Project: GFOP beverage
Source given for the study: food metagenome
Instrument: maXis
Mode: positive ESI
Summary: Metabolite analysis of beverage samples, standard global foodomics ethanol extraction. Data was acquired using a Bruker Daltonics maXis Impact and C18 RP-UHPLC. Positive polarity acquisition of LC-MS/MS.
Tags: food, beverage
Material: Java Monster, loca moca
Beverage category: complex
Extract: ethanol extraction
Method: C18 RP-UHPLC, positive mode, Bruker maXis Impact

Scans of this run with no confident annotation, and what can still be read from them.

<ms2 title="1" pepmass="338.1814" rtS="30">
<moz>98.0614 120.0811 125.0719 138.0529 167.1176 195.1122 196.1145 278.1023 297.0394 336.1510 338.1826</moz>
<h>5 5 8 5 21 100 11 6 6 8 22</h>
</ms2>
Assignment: Tentative composition C15H24N5O4+. Estimated probability 0.78.
Annotated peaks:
120.0811 C8H10N+
167.1176 C9H15N2O+
195.1122 C10H15N2O2+
338.1826 C15H24N5O4+ precursor

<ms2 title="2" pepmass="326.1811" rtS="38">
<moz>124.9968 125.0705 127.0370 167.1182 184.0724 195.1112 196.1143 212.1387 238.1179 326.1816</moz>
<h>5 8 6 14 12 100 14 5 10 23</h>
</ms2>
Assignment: Tentative composition C14H24N5O4+. Estimated probability 0.69.
Annotated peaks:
124.9968 C4HN2O3+
125.0705 C6H9N2O+
167.1182 C9H15N2O+
195.1112 C10H15N2O2+
212.1387 C10H18N3O2+
238.1179 C11H16N3O3+ (loss of C3H8N2O)

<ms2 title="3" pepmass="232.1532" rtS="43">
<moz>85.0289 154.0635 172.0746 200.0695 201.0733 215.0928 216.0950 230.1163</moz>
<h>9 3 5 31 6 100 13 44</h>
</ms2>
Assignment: Ion formula C11H22NO4+; adduct and structure open. A better scan would help confirm this. Some main peaks are unassigned, so the spectrum may be mixed.

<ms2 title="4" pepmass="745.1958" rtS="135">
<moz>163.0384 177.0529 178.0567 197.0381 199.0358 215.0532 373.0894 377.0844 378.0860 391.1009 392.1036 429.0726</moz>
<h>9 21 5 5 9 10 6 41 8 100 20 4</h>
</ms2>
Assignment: Ion C33H38NaO18+, likely [M+Na]+ of C33H38O18; structure open. Estimated probability 0.90.
Annotated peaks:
163.0384 C9H7O3+
199.0358 C10H8NaO3+

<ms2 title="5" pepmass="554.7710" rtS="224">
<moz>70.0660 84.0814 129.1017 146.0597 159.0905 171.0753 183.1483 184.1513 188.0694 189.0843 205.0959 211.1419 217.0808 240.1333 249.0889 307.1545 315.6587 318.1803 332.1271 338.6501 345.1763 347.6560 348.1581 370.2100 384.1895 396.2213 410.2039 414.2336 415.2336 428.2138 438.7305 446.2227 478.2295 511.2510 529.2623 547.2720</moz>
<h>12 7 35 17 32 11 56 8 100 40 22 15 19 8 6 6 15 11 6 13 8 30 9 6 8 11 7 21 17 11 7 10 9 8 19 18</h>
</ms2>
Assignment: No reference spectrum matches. No confident formula. Low-mass fragments fit 84.0814 C5H10N+, 70.0660 C4H8N+.

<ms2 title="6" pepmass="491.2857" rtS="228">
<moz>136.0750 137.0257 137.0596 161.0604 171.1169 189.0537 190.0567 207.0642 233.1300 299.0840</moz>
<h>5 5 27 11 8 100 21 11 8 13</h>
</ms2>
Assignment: Ion C25H39N4O6+, likely [M+H]+ of C25H38N4O6; structure open. A better scan would help confirm this. Estimated probability 0.92.
Annotated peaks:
136.0750 C8H10NO+
137.0596 C8H9O2+
161.0604 C10H9O2+
171.1169 C13H15+
189.0537 C11H9O3+
233.1300 C18H17+
Possible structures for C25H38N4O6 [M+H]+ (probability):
CCC(C)C(N)C(=O)N1CCCC1C(=O)NC(Cc1ccc(O)cc1)C(=O)NC(C(=O)O)C(C)C (in silico), p=10%
CC(C)CC(N)C(=O)N1CCCC1C(=O)NC(Cc1ccc(O)cc1)C(=O)NC(C(=O)O)C(C)C (in silico), p=8%
something else, p=82%

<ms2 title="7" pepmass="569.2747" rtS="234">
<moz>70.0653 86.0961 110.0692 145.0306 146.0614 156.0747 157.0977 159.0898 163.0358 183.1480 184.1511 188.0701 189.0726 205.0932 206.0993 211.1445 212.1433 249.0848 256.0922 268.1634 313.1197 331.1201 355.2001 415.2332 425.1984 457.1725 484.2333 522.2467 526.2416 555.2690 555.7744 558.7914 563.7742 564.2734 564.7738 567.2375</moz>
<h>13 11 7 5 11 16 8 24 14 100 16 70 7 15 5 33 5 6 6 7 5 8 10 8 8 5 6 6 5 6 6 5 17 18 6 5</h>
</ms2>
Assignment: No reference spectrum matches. No confident formula. Low-mass fragments fit 86.0961 C5H12N+, 70.0653 C4H8N+.

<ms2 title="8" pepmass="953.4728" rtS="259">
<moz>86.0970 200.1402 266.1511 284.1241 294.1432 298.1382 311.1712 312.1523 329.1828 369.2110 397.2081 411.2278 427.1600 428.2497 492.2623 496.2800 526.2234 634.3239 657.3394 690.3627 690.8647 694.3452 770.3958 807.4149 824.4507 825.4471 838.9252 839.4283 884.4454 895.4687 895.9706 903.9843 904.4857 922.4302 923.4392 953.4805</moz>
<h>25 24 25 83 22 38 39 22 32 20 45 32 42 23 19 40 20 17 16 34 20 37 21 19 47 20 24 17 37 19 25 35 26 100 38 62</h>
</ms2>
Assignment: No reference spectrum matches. No confident formula. Precursor loses CH5N to 922.4302, C6H10O4 to 807.4149. Low-mass fragments fit 86.0970 C5H12N+. Possible markers: 86.0970 (leucine or isoleucine immonium).

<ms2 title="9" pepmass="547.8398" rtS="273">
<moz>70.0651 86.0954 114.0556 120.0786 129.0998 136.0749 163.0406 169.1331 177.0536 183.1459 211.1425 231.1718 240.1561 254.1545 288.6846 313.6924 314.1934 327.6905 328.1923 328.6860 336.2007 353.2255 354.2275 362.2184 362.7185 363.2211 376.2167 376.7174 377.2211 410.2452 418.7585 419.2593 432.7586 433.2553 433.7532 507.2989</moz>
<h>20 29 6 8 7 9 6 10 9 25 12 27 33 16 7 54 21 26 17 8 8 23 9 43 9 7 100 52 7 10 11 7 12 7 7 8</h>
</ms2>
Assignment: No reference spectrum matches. No confident formula. Low-mass fragments fit 114.0556 C5H8NO2+, 86.0954 C5H12N+, 70.0651 C4H8N+. Possible markers: 86.0954 (leucine or isoleucine immonium), 70.0651 (proline immonium).

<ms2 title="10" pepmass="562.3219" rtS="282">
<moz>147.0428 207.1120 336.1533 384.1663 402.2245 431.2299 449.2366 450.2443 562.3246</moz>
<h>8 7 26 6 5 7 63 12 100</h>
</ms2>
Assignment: Ion C26H45N5NaO7+, likely [M+Na]+ of C26H45N5O7; structure open. Another ion of the same compound would help confirm this. Estimated probability 0.84.
Annotated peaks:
147.0428 C9H7O2+
562.3246 C26H45N5NaO7+ precursor

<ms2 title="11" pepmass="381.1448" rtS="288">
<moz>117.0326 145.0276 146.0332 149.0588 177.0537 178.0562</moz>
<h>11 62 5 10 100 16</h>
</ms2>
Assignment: Likely COc1cc(C=CC(=O)NC(Cc2c[nH]c3ccccc23)C(=O)O)ccc1O or a close isomer (C21H20N2O5, [M+H]+). Estimated probability 0.82.
Annotated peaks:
117.0326 C8H5O+
145.0276 C9H5O2+
149.0588 C9H9O2+
177.0537 C10H9O3+
Possible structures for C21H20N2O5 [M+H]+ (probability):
COc1cc(C=CC(=O)NC(Cc2c[nH]c3ccccc23)C(=O)O)ccc1O, p=49%
COc1cc(C=CC(=O)OC(=O)C(N)Cc2c[nH]c3ccccc23)ccc1O (in silico), p=4%
something else, p=47%

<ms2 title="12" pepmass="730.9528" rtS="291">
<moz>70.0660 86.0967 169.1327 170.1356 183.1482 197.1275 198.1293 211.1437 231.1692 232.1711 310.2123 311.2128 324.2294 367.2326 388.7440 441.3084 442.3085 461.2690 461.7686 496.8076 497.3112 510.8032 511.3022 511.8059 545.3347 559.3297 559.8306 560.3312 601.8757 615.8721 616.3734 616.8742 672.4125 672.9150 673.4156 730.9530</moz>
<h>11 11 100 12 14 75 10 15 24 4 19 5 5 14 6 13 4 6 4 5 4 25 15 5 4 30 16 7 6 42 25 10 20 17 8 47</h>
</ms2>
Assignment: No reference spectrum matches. No confident formula. Low-mass fragments fit 86.0967 C5H12N+, 70.0660 C4H8N+.

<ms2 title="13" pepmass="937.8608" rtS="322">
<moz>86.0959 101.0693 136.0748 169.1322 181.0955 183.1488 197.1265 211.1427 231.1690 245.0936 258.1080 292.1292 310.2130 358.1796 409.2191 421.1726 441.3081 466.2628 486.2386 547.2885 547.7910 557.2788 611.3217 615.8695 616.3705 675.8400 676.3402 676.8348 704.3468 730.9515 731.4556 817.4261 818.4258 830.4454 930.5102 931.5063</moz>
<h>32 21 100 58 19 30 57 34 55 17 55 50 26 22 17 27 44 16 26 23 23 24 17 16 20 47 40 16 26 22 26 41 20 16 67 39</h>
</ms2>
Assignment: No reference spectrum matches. No confident formula. Low-mass fragments fit 101.0693 C4H9N2O+, 86.0959 C5H12N+. Possible markers: 86.0959 (leucine or isoleucine immonium).

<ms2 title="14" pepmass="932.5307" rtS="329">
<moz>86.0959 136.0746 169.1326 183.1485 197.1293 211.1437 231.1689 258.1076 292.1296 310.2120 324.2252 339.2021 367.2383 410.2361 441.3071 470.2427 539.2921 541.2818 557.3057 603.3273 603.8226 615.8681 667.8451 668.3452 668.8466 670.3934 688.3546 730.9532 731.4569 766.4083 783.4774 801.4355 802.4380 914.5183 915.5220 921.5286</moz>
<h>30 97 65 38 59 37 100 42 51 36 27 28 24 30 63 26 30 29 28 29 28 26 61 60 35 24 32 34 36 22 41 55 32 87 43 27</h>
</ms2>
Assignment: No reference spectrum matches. No confident formula. Precursor loses H2O to 914.5183. Low-mass fragments fit 86.0959 C5H12N+. Possible markers: 86.0959 (leucine or isoleucine immonium).

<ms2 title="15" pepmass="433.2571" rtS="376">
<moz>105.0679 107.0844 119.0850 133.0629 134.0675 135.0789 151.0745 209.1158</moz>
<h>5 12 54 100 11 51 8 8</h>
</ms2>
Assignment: Tentative composition C25H37O6+. Estimated probability 0.50.
Annotated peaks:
105.0679 C8H9+
107.0844 C8H11+
119.0850 C9H11+
133.0629 C9H9O+
135.0789 C9H11O+
151.0745 C9H11O2+
209.1158 C12H17O3+
Possible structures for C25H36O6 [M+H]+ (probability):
CC=C(C)C(=O)OC1CC2(C)C3C(=CCC2C(C)(C)C1OC(=O)C(C)=CC)COC3O, p=10%
something else, p=90%
